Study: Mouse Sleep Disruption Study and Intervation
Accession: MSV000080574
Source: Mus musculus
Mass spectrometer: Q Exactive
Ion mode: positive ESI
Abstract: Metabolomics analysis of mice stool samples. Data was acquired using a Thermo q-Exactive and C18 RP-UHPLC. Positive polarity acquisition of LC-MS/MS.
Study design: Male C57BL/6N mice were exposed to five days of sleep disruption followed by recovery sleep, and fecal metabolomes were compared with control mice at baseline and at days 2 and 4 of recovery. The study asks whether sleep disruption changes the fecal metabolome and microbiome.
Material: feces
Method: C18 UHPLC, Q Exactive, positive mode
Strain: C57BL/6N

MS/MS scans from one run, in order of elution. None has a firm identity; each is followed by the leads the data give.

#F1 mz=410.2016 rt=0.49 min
70.0654=49 C4H8N+
72.0812=54 C4H10N+
84.0445=26 C4H6NO+
84.0809=84 C5H10N+
86.0965=44 C5H12N+
88.0393=17 C3H6NO2+
102.0549=23 C4H8NO2+
110.0713=25 C5H8N3+
120.0807=100 C8H10N+
121.0843=20
129.1023=61 C6H13N2O+
130.0498=29 C5H8NO3+
136.0758=93 C8H10NO+
147.0765=40 C5H11N2O3+
166.0863=35 C9H12NO2+
169.0582=19 C5H10N2NaO3+
236.1385=19 C12H18N3O2+
264.1324=18 C11H19N3NaO3+
282.1414=31
365.1793=19 C15H26N4NaO5+
393.1732=18 C16H26N4NaO6+
410.2005=88 precursor
Result: Ion formula probably C16H29N5NaO6+. This ion alone may not settle the call.

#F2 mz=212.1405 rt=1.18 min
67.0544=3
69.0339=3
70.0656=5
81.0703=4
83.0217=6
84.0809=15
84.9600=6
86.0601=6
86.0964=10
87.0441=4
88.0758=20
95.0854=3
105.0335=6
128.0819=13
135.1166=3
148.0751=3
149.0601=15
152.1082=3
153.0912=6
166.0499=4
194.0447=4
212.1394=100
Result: Low-mass fragments fit 135.1166 C10H15+, 95.0854 C7H11+, 88.0758 C4H10NO+, 87.0441 C4H7O2+, 86.0964 C5H12N+, 86.0601 C4H8NO+, 84.0809 C5H10N+, 81.0703 C6H9+, 70.0656 C4H8N+, 69.0339 C4H5O+, 67.0544 C5H7+. Tentative formulas, best first: C8H23NO3P+, score 0.12. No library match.

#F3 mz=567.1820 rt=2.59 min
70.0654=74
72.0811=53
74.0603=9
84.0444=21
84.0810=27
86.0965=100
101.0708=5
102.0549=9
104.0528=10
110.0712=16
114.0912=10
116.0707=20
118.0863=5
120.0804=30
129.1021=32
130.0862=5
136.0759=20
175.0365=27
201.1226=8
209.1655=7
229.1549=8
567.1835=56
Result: Low-mass fragments fit 136.0759 C8H10NO+, 120.0804 C8H10N+, 116.0707 C5H10NO2+, 102.0549 C4H8NO2+, 101.0708 C4H9N2O+, 86.0965 C5H12N+, 84.0810 C5H10N+, 84.0444 C4H6NO+, 74.0603 C3H8NO+, 72.0811 C4H10N+, 70.0654 C4H8N+. Formula: undetermined. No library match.

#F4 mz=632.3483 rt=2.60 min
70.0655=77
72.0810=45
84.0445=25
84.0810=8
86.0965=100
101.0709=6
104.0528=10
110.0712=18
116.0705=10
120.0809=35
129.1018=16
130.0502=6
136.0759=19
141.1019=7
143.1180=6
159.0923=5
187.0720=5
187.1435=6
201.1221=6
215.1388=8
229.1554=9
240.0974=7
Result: Low-mass fragments fit 130.0502 C5H8NO3+, 120.0809 C8H10N+, 116.0705 C5H10NO2+, 101.0709 C4H9N2O+, 86.0965 C5H12N+, 84.0810 C5H10N+, 84.0445 C4H6NO+, 72.0810 C4H10N+, 70.0655 C4H8N+. Formula: undetermined. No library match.

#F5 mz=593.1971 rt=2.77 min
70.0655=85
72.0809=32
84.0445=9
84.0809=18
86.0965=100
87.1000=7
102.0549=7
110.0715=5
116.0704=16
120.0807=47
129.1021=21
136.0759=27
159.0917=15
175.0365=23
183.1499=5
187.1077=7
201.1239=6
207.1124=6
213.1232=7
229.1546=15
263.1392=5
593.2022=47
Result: Low-mass fragments fit 159.0917 C10H11N2+, 120.0807 C8H10N+, 116.0704 C5H10NO2+, 102.0549 C4H8NO2+, 86.0965 C5H12N+, 84.0809 C5H10N+, 84.0445 C4H6NO+, 72.0809 C4H10N+, 70.0655 C4H8N+. Formula: undetermined. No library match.

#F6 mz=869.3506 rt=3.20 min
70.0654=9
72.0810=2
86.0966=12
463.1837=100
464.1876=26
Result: Low-mass fragments fit 86.0966 C5H12N+, 70.0654 C4H8N+. Formula: undetermined. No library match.

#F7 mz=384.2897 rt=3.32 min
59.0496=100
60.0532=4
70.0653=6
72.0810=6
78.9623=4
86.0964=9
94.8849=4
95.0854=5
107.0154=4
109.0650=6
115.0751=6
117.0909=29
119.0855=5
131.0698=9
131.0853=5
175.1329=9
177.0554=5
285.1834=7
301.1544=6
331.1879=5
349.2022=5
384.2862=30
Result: Low-mass fragments fit 95.0854 C7H11+, 86.0964 C5H12N+, 72.0810 C4H10N+, 70.0653 C4H8N+, 59.0496 C3H7O+. Tentative formulas, best first: C25H38NO2+, score 0.47. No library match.

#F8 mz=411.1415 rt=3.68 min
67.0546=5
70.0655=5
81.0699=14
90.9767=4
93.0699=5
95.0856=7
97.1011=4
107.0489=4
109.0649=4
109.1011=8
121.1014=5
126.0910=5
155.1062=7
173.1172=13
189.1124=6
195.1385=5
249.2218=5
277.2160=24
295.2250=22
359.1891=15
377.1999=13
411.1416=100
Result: Low-mass fragments fit 121.1014 C9H13+, 109.1011 C8H13+, 97.1011 C7H13+, 95.0856 C7H11+, 93.0699 C7H9+, 81.0699 C6H9+, 70.0655 C4H8N+, 67.0546 C5H7+. Formula: undetermined. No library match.

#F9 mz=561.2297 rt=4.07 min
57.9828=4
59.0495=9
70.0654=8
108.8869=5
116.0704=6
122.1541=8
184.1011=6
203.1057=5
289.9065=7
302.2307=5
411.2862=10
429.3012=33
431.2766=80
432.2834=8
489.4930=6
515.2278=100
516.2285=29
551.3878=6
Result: Low-mass fragments fit 116.0704 C5H10NO2+, 70.0654 C4H8N+, 59.0495 C3H7O+. Formula: undetermined. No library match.

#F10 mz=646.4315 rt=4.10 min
57.0342=3
59.0497=93 C3H7O+
70.0657=3
84.0807=3
91.9267=3
103.0753=18 C5H11O2+
117.0911=12 C6H13O2+
131.0703=100 C6H11O3+
132.0741=4
140.0687=6
144.1611=3
170.8161=3
176.8165=3
177.0547=4
189.1129=4
198.9535=3
220.0033=3
250.2929=3
308.1620=3
421.0771=3
446.9673=3
Result: Ion formula probably C30H64NO13+.

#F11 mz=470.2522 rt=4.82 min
57.0704=13 C4H9+
60.0448=7 C2H6NO+
71.0859=12 C5H11+
80.9481=11
81.0701=12 C6H9+
85.1012=7 C6H13+
88.0393=58 C3H6NO2+
95.0856=14 C7H11+
97.1012=7 C7H13+
98.9840=13 H4O4P+
106.0498=24 C3H8NO3+
109.1010=8 C8H13+
117.0547=4
123.1168=4
155.0104=41 C3H8O5P+
173.0206=9 C3H10O6P+
211.2061=11 C14H27O+
285.2418=100 C17H33O3+
286.2451=19
298.2371=9 C17H32NO3+
365.2112=11
433.2314=7
Result: Tentatively the lipid LPS 14:0 (C20H40NO9P, [M+H]+).

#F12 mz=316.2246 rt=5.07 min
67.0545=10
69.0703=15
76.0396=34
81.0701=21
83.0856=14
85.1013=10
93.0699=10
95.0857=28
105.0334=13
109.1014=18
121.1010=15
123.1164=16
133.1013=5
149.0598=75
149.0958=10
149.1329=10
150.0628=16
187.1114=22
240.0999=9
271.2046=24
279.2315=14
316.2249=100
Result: Neutral losses: CH3NO to 271.2046. Tentative formulas, best first: C20H30NO2+, score 0.56. If C20H30NO2+: main product ions: 271.2046 C19H27O+, 187.1114 C13H15O+, 149.1329 C11H17+, 149.0958 C10H13O+, 149.0598 C9H9O2+, 133.1013 C10H13+, 123.1164 C9H15+, 121.1010 C9H13+, 109.1014 C8H13+, 105.0334 C7H5O+, 95.0857 C7H11+, 93.0699 C7H9+, 85.1013 C6H13+, 83.0856 C6H11+, 81.0701 C6H9+, 76.0396 C2H6NO2+, 69.0703 C5H9+, 67.0545 C5H7+. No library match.
